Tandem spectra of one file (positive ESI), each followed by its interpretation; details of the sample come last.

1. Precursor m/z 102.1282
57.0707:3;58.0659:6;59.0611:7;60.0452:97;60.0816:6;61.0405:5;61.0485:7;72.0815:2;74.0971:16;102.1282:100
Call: The ion is C6H16N+. Eluted at 7.6 min.

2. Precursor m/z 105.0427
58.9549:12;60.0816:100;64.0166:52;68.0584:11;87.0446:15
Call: Unassigned. Eluted at 7.9 min.

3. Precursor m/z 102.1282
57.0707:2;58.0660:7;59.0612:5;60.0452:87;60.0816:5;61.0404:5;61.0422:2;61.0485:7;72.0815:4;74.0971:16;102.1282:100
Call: The ion is C6H16N+. Eluted at 7.9 min.

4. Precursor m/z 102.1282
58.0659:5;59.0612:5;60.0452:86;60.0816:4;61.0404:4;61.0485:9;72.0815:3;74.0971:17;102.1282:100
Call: The ion is C6H16N+. Eluted at 8.1 min.

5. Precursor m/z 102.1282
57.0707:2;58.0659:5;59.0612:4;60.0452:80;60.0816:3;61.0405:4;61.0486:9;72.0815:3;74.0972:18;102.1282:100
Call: The ion is C6H16N+. Eluted at 8.5 min.

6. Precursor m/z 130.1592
57.0708:11 C4H9+ loss of C4H11N;68.8967:4;72.0815:6 C4H10N+ loss of C4H10;74.0972:25 C4H12N+ loss of C4H8;86.0970:13 C5H12N+ loss of C3H8;113.9641:46;130.1592:100 precursor
Call: The ion is C8H20N+. Class: Organonitrogen compounds. Confidence 1.00. Eluted at 8.6 min.

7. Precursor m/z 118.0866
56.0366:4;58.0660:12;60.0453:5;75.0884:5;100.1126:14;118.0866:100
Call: Ion formula probably C5H12NO2+. Eluted at 8.6 min.

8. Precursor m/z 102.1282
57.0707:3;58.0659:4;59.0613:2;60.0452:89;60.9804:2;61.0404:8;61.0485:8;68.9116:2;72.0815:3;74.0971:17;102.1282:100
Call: The ion is C6H16N+. Eluted at 8.6 min.

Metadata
Sample origin: Homo sapiens
Mass spectrometer: Q Exactive
Study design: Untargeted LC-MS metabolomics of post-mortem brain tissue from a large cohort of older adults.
Material: brain tissue
Title: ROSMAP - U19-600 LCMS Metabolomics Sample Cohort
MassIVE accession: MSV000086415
